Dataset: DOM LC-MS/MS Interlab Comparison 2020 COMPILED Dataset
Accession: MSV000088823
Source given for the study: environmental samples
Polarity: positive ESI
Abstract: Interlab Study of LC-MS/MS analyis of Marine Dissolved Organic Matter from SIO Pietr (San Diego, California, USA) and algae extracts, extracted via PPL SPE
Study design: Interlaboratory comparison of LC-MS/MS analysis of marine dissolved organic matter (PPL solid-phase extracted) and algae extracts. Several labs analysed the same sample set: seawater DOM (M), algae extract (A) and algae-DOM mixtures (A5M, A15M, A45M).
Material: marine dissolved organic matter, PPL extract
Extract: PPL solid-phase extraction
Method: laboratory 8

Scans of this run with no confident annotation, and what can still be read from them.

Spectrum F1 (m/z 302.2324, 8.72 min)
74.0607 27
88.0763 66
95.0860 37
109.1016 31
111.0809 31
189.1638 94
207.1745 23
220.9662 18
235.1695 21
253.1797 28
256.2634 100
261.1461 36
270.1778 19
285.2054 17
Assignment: Composition C16H32NO4+; not identified further. Confidence 0.98.
Peaks: 95.0860 C7H11+; 109.1016 C8H13+; 111.0809 C7H11O+; 189.1638 C14H21+; 207.1745 C14H23O+; 235.1695 C15H23O2+; 253.1797 C15H25O3+

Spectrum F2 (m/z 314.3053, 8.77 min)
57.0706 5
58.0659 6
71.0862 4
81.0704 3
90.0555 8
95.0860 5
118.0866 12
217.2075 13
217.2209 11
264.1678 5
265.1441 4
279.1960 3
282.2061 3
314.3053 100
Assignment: Ion C19H40NO2+, likely [M+H]+ of C19H39NO2; structure open.

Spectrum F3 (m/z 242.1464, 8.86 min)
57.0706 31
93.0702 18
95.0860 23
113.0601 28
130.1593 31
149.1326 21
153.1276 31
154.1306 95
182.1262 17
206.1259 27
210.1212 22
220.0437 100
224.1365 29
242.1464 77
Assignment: Tentative composition C13H21O4+. The selected precursor is its M+1 isotope peak.

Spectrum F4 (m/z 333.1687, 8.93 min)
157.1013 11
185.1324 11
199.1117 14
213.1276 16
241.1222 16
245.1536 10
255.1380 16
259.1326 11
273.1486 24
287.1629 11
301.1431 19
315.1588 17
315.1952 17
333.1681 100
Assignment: Mass differences fit H2O to 315.1588, CH4O to 301.1431, CH2O2 to 287.1629, C2H4O2 to 273.1486. Low-mass fragments fit 157.1013 C12H13+.

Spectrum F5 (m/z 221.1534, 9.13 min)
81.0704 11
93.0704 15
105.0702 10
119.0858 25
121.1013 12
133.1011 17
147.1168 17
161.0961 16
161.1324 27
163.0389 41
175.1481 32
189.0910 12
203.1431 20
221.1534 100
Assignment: Composition C14H21O2+; not identified further. Confidence 1.00.
Peaks: 81.0704 C6H9+; 93.0704 C7H9+; 105.0702 C8H9+; 119.0858 C9H11+; 121.1013 C9H13+; 133.1011 C10H13+; 147.1168 C11H15+; 161.0961 C11H13O+; 161.1324 C12H17+; 175.1481 C13H19+; 203.1431 C14H19O+; 221.1534 C14H21O2+ (precursor)

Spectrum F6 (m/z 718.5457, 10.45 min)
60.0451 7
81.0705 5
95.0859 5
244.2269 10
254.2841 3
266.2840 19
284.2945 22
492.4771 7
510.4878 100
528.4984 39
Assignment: Ion C39H76NO10+, likely [M+H]+ of C39H75NO10; structure open. Class: Sphingolipids. Confidence 0.93.
Peaks: 60.0451 C2H6NO+; 81.0705 C6H9+; 95.0859 C7H11+; 244.2269 C14H30NO2+; 266.2840 C18H36N+; 284.2945 C18H38NO+; 492.4771 C32H62NO2+; 510.4878 C32H64NO3+; 528.4984 C32H66NO4+
Ranked candidates for C39H75NO10 [M+H]+: 0.16 CCCCCCCCCCCCCCCC(O)C(COC1OC(C(=O)OC)C(O)C(O)C1O)NC(=O)C(O)CCCCCCCCCCCC; 0.84 none of these

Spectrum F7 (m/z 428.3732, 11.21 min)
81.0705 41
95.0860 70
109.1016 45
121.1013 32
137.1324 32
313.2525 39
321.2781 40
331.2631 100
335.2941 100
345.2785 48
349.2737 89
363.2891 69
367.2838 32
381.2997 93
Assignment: Tentative composition C25H50NO4+. This ion alone may not settle the call.

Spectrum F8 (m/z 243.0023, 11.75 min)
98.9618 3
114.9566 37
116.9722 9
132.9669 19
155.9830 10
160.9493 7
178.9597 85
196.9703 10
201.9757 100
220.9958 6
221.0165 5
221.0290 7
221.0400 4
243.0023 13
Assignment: Likely inorganic or metal-containing ion. Confidence 0.80.

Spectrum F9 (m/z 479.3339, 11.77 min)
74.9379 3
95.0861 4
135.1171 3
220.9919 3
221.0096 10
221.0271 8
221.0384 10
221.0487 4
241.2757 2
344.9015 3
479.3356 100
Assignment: Composition C26H48NaO6+; not identified further. This ion alone may not settle the call.

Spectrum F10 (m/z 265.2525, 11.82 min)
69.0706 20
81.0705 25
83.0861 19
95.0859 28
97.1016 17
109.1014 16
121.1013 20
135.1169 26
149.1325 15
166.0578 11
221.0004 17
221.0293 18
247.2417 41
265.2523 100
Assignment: Ion C18H33O+, likely [M+H-H2O]+ of C18H34O2; structure open. Class: Fatty Acyls. Confidence 0.78.
Peaks: 69.0706 C5H9+; 81.0705 C6H9+; 83.0861 C6H11+; 95.0859 C7H11+; 97.1016 C7H13+; 109.1014 C8H13+; 121.1013 C9H13+; 135.1169 C10H15+; 149.1325 C11H17+; 247.2417 C18H31+; 265.2523 C18H33O+ (precursor)

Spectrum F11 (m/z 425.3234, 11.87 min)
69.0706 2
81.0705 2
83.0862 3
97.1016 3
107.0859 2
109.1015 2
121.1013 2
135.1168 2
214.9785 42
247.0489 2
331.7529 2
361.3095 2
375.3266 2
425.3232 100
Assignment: Low-mass fragments fit 135.1168 C10H15+, 107.0859 C8H11+, 97.1016 C7H13+, 83.0862 C6H11+.

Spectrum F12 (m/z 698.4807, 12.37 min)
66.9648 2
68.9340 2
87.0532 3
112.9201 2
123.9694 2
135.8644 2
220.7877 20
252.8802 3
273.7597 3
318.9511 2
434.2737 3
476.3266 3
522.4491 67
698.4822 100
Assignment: Ion C36H69NNaO10+, likely [M+Na]+ of C36H69NO10; structure open. This ion alone may not settle the call. Confidence 0.90.
Peaks: 434.2737 C19H41NNaO8+; 522.4491 C30H61NNaO4+; 698.4822 C36H69NNaO10+ (precursor)

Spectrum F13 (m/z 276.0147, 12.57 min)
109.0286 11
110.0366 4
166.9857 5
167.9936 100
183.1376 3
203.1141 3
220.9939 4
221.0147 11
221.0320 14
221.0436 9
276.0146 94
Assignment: Tentative composition C13H10NO2S2+. Class: Benzothiazoles. Confidence 0.58.
Peaks: 109.0286 C6H5O2+; 167.9936 C7H6NS2+; 276.0146 C13H10NO2S2+ (precursor)
Ranked candidates for C13H9NO2S2 [M+H]+: 0.25 2-(1,3-benzothiazol-2-ylsulfanyl)benzene-1,4-diol, Oc1ccc(O)c(Sc2nc3ccccc3s2)c1; 0.75 none of these

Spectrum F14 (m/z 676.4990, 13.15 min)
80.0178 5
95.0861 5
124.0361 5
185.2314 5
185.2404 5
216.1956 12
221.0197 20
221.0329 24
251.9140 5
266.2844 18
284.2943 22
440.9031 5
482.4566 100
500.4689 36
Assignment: Ion C36H70NO10+, likely [M+H]+ of C36H69NO10; structure open. This scan alone may not settle the call. Confidence 0.90.
Peaks: 95.0861 C7H11+; 216.1956 C12H26NO2+; 221.0329 C10H7NO5+•; 266.2844 C18H36N+; 482.4566 C30H60NO3+; 500.4689 C30H62NO4+
Ranked candidates for C36H69NO10 [M+H]+: 0.17 CCCCCCCCCCCCCCCC(O)C(COC1OC(C(=O)O)C(O)C(O)C1O)NC(=O)C(O)CCCCCCCCCC (in silico); 0.83 none of these

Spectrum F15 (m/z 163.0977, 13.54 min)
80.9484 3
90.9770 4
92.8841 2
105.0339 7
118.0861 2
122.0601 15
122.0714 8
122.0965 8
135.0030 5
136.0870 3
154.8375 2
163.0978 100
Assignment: Composition C8H11N4+; not identified further. This scan alone may not settle the call.

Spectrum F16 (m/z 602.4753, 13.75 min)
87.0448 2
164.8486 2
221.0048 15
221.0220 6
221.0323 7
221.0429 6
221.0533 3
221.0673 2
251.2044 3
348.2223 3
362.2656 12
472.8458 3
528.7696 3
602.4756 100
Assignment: Tentative composition C35H65NNaO5+. This ion alone may not settle the call.

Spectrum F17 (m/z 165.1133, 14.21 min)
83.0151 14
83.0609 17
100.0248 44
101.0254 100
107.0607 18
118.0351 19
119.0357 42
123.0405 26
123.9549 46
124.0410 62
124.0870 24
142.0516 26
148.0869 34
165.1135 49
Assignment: Tentative composition C8H13N4+. The call may need more than this one scan. Some main peaks are unassigned, so the spectrum may be mixed.

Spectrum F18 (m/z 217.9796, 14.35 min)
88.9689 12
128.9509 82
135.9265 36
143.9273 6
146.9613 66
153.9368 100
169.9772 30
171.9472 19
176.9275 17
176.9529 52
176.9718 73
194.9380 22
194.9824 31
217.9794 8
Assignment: Likely inorganic or metal-containing ion. Confidence 0.80.

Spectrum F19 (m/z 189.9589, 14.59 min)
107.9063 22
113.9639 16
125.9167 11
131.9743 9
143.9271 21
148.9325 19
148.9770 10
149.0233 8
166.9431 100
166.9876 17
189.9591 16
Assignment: Likely inorganic or metal-containing ion. Confidence 0.80.

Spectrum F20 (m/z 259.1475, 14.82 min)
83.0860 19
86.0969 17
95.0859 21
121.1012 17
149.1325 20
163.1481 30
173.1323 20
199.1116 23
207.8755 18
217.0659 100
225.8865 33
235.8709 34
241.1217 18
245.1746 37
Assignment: Low-mass fragments fit 163.1481 C12H19+, 149.1325 C11H17+, 121.1012 C9H13+, 95.0859 C7H11+, 86.0969 C5H12N+, 83.0860 C6H11+. Possible markers: 86.0969 (leucine or isoleucine immonium).

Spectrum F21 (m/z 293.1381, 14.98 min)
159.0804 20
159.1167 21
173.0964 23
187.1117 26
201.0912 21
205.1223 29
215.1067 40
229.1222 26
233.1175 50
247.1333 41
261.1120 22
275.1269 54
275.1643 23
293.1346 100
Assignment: Mass differences fit CH4O to 261.1120, CH2O2 to 247.1333, C2H4O2 to 233.1175, CH2O2 + H2O to 229.1222. Low-mass fragments fit 159.1167 C12H15+, 159.0804 C11H11O+.

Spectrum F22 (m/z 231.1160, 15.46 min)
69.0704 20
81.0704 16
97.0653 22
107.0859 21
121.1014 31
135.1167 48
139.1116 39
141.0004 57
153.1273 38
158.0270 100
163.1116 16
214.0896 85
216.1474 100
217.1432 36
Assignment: Tentative composition C10H19N2O2S+. Confidence 0.69.
Peaks: 69.0704 C5H9+; 81.0704 C6H9+; 97.0653 C6H9O+; 107.0859 C8H11+; 121.1014 C9H13+; 135.1167 C10H15+; 139.1116 C9H15O+; 153.1273 C10H17O+; 158.0270 C6H8NO2S+; 214.0896 C10H16NO2S+
